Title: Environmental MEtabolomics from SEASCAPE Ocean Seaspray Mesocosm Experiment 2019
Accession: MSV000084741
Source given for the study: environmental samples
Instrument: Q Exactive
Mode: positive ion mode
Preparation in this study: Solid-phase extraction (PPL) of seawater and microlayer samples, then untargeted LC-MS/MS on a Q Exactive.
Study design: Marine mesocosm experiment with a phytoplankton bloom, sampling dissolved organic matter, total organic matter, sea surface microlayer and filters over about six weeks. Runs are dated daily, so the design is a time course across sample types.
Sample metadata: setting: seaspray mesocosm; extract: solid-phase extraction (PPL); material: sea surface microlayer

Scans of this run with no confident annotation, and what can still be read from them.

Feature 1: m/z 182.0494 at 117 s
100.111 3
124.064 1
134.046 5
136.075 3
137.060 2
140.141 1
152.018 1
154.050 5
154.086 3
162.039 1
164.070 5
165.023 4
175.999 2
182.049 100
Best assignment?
Ion formula C6H8N5S+; adduct and structure open.

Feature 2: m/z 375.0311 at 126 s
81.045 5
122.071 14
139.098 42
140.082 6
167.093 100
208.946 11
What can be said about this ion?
Low-mass fragments fit 167.093 C7H11N4O+, 140.082 C6H10N3O+, 139.098 C6H11N4+, 122.071 C6H8N3+. No confident formula. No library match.

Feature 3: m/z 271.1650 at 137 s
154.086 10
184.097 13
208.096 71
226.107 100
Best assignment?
Likely formula C13H22N2O4 ([M+H]+, ion C13H23N2O4+). Confidence 0.74.
Peaks: 226.107: C11H16NO4+ (loss of C2H7N) | 208.096: C11H14NO3+ (loss of C2H9NO) | 184.097: C9H14NO3+ (loss of C4H9NO) | 154.086: C8H12NO2+

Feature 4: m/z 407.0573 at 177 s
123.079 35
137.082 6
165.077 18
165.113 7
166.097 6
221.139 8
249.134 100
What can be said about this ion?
Low-mass fragments fit 166.097 C8H12N3O+, 165.113 C8H13N4+, 137.082 C6H9N4+. No confident formula. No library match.

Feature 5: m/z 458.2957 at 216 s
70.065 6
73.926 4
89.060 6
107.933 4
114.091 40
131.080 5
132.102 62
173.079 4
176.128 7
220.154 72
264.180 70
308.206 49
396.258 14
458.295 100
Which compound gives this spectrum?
Likely formula C20H43NO10 ([M+H]+, ion C20H44NO10+). Confidence 0.78.
Possible structures for C20H43NO10 [M+H]+ (probability): OCCOCCOCCOCCNCCOCCOCCOCCOCCOCCO: 22% | OCCOCCOCCOCCN(CCOCCOCCO)CCOCCOCCO (in silico): 3% | OCCOCCOCCOCCN(CCOCCO)CCOCCOCCOCCO (in silico): 3% | other: 72%
Peaks: 458.295: C20H44NO10+ (precursor) | 396.258: C18H38NO8+ (loss of C2H6O2) | 308.206: C14H30NO6+ | 264.180: C12H26NO5+ | 220.154: C10H22NO4+ | 176.128: C8H18NO3+ | 132.102: C6H14NO2+ | 114.091: C6H12NO+ | 89.060: C4H9O2+ | 70.065: C4H8N+

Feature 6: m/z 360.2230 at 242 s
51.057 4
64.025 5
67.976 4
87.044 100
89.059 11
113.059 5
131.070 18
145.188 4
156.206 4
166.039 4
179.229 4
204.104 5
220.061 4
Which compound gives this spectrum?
Low-mass fragments fit 131.070 C6H11O3+, 89.059 C4H9O2+, 87.044 C4H7O2+. No confident formula. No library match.

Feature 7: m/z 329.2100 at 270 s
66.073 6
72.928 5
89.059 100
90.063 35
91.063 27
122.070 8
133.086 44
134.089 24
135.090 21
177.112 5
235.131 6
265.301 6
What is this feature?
Low-mass fragments fit 133.086 C6H13O3+, 89.059 C4H9O2+. No confident formula. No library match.

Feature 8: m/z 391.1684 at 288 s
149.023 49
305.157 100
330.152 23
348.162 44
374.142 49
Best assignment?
Precursor loses NH3 to 374.142, HNCO to 348.162. Ranked ion formulas (unconfirmed): C20H27N2O4S+ (score 0.88, explains 75%). Under C20H27N2O4S+: main product ions: 374.142 C20H24NO4S+, 348.162 C19H26NO3S+, 330.152 C19H24NO2S+, 305.157 C18H25O2S+, 149.023 C8H5O3+. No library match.

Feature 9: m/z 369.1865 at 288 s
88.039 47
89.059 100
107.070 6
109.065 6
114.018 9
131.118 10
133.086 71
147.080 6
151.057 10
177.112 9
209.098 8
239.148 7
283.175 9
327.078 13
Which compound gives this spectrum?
Likely formula C14H28N2O9 ([M+H]+, ion C14H29N2O9+). Class: Carboxylic acids and derivatives. Confidence 0.80.
Possible structures for C14H28N2O9 [M+H]+ (probability): NC(=O)NC(=O)OCCOCCOCCOCCOCCOCCO (in silico): 21% | other: 79%
Peaks: 283.175: C12H27O7+ (loss of C2H2N2O2) | 239.148: C10H23O6+ | 177.112: C8H17O4+ | 147.080: C10H11O+ | 133.086: C6H13O3+ | 131.118: C6H15N2O+ | 114.018: C4H4NO3+ | 109.065: C7H9O+ | 107.070: C4H11O3+ | 89.059: C4H9O2+ | 88.039: C3H6NO2+

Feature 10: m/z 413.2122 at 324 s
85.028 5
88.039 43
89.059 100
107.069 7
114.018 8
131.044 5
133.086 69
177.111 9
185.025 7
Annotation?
Ion formula probably C16H33N2O10+. Confidence 0.54.
Possible structures for C16H32N2O10 [M+H]+ (probability): NC(=O)NC(=O)OCCOCCOCCOCCOCCOCCOCCO (in silico): 16% | other: 84%
Peaks: 177.111: C8H17O4+ | 133.086: C6H13O3+ | 131.044: C4H7N2O3+ | 114.018: C4H4NO3+ | 107.069: C4H11O3+ | 89.059: C4H9O2+ | 88.039: C3H6NO2+ | 85.028: C4H5O2+

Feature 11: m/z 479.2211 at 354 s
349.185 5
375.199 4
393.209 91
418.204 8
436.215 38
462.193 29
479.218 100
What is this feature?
Precursor loses NH3 to 462.193, HNCO to 436.215. Ranked ion formulas (unconfirmed): C24H35N2O6S+ (score 0.33, explains 76%). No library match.

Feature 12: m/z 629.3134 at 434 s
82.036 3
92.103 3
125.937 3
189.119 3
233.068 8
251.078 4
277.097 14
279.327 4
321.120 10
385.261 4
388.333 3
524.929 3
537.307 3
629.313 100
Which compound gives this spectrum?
Ion formula C26H54KO14+; adduct and structure open. Another ion of the same compound would help confirm this.

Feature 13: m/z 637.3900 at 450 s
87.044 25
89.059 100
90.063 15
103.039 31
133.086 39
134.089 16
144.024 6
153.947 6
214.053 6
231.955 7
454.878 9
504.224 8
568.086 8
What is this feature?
Tentatively HO-PEG14-OH, OCCOCCOCCOCCOCCOCCOCCOCCOCCOCCOCCOCCOCCOCCO (C28H58O15, [M+H]+). The selected precursor is its M+2 isotope peak. Confidence 0.56.

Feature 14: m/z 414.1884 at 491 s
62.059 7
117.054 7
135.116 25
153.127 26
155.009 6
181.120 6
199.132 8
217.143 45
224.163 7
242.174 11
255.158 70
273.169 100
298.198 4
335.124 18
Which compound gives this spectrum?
Precursor loses C2H8NO4P to 273.169. Low-mass fragments fit 153.127 C10H17O+, 135.116 C10H15+, 62.059 C2H8NO+. No confident formula. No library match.

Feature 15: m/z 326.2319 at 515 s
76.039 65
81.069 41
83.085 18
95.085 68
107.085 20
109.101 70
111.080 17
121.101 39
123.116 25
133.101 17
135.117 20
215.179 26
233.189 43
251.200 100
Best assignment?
Tentatively the lipid FA 16:2;O amide of glycine (C18H31NO4, [M+H]+). Confidence 0.70.
Peaks: 251.200: C16H27O2+ (loss of C2H5NO2) | 233.189: C16H25O+ (loss of C2H7NO3) | 215.179: C16H23+ | 135.117: C10H15+ | 133.101: C10H13+ | 123.116: C9H15+ | 121.101: C9H13+ | 111.080: C7H11O+ | 109.101: C8H13+ | 107.085: C8H11+ | 95.085: C7H11+ | 83.085: C6H11+ | 81.069: C6H9+ | 76.039: C2H6NO2+

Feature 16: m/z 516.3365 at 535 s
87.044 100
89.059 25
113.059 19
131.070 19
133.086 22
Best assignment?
Ion formula probably C23H50NO11+. Confidence 0.67.
Possible structures for C23H46O11 [M+NH4]+ (probability): C=CCOCCOCCOCCOCCOCCOCCOCCOCCOCCOCCO: 15% | C=C(C)OCCOCCOCCOCCOCCOCCOCCOCCOCCOCCO (in silico): 7% | other: 78%
Peaks: 133.086: C6H13O3+ | 131.070: C6H11O3+ | 113.059: C6H9O2+ | 89.059: C4H9O2+ | 87.044: C4H7O2+

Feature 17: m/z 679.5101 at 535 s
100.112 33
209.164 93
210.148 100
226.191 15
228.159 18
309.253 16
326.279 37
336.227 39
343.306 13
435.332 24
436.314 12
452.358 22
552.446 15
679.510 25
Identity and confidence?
[M+H]+ of C36H66N6O6; a weak lead is O=C1CCCCC(=O)NCCCCCCNC(=O)CCCCC(=O)NCCCCCCNC(=O)CCCCC(=O)NCCCCCCN1 or something close to it. Class: Lactams. Confidence 0.51.
Possible structures for C36H66N6O6 [M+H]+ (probability): O=C1CCCCC(=O)NCCCCCCNC(=O)CCCCC(=O)NCCCCCCNC(=O)CCCCC(=O)NCCCCCCN1: 35% | other: 65%
Peaks: 679.510: C36H67N6O6+ (precursor) | 552.446: C30H58N5O4+ | 452.358: C24H46N5O3+ | 435.332: C24H43N4O3+ | 343.306: C18H39N4O2+ | 336.227: C18H30N3O3+ | 326.279: C18H36N3O2+ | 309.253: C18H33N2O2+ | 228.159: C12H22NO3+ | 226.191: C12H24N3O+ | 210.148: C12H20NO2+ | 209.164: C12H21N2O+ | 100.112: C6H14N+

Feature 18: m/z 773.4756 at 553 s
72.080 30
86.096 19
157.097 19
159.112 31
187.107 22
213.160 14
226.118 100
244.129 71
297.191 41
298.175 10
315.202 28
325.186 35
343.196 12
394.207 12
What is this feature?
Low-mass fragments fit 159.112 C7H15N2O2+, 157.097 C7H13N2O2+, 86.096 C5H12N+, 72.080 C4H10N+. No confident formula. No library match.

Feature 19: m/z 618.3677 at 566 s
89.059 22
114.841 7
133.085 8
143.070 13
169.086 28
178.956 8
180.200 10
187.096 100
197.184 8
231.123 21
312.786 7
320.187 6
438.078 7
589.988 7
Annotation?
Likely formula C27H52O14 ([M+NH4]+, ion C27H56NO14+). This scan alone may not settle the call. Confidence 0.90.
Possible structures for C27H52O14 [M+NH4]+ (probability): O=C(O)CCCCCC(=O)OCCOCCOCCOCCOCCOCCOCCOCCOCCOCCO (in silico): 13% | other: 87%
Peaks: 231.123: C11H19O5+ | 187.096: C9H15O4+ | 169.086: C9H13O3+ | 143.070: C7H11O3+ | 133.085: C6H13O3+ | 89.059: C4H9O2+

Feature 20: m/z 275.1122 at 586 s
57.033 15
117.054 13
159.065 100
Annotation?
Ion formula probably C12H19O7+. May be an in-source fragment. Confidence 0.82.
Peaks: 159.065: C7H11O4+ | 117.054: C5H9O3+ | 57.033: C3H5O+

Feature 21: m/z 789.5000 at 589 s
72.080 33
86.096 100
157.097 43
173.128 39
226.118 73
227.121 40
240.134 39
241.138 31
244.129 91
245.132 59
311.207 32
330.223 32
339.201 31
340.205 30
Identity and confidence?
Low-mass fragments fit 173.128 C8H17N2O2+, 157.097 C7H13N2O2+, 86.096 C5H12N+, 72.080 C4H10N+. No confident formula. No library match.

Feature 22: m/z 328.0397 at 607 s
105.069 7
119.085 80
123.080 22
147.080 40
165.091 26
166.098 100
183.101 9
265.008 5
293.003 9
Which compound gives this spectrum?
Low-mass fragments fit 123.080 C8H11O+, 119.085 C9H11+, 105.069 C8H9+. Ranked ion formulas (unconfirmed): C14H15ClNO4S+ (score 0.33, explains 98%). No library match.

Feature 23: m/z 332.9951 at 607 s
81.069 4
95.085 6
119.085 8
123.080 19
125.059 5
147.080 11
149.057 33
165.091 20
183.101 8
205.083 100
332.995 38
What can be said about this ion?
Low-mass fragments fit 123.080 C8H11O+, 119.085 C9H11+, 95.085 C7H11+. No confident formula. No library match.

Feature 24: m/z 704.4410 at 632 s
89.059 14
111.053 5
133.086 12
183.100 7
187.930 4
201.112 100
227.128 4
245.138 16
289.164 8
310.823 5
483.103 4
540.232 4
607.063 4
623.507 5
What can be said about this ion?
Low-mass fragments fit 133.086 C6H13O3+, 89.059 C4H9O2+. No confident formula. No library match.

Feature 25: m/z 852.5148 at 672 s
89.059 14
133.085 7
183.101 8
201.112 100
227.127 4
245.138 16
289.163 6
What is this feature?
Likely formula C38H74O19 ([M+NH4]+, ion C38H78NO19+). Confidence 0.70.
Possible structures for C38H74O19 [M+NH4]+ (probability): O=C(O)CCCCCCC(=O)OCCOCCOCCOCCOCCOCCOCCOCCOCCOCCOCCOCCOCCOCCOCCO (in silico): 16% | other: 84%
Peaks: 289.163: C14H25O6+ | 245.138: C12H21O5+ | 227.127: C12H19O4+ | 201.112: C10H17O4+ | 183.101: C10H15O3+ | 133.085: C6H13O3+ | 89.059: C4H9O2+

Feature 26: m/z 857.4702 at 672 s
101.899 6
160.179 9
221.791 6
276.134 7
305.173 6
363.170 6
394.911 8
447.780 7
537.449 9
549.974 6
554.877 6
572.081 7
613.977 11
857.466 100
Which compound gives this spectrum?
Ion formula probably C38H74NaO19+. Another ion of the same compound would help confirm this.

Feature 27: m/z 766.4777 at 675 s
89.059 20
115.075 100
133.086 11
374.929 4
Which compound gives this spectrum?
Low-mass fragments fit 133.086 C6H13O3+, 115.075 C6H11O2+, 89.059 C4H9O2+. No confident formula. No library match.

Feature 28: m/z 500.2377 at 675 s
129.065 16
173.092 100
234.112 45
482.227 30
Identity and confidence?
Ion formula probably C26H34N3O7+. Class: Benzene and substituted derivatives. Confidence 0.66.
Peaks: 482.227: C26H32N3O6+ (loss of H2O) | 234.112: C13H16NO3+ | 173.092: C7H13N2O3+ | 129.065: C5H9N2O2+

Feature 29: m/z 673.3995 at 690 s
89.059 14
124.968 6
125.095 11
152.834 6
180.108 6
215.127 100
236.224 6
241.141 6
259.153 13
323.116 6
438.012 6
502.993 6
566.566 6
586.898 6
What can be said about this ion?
Likely formula C31H60O15 ([M+H]+, ion C31H61O15+). This scan alone may not settle the call. Confidence 0.91.
Possible structures for C31H60O15 [M+H]+ (probability): O=C(O)CCCCCCCC(=O)OCCOCCOCCOCCOCCOCCOCCOCCOCCOCCOCCO (in silico): 16% | other: 84%
Peaks: 259.153: C13H23O5+ | 215.127: C11H19O4+ | 125.095: C8H13O+ | 89.059: C4H9O2+
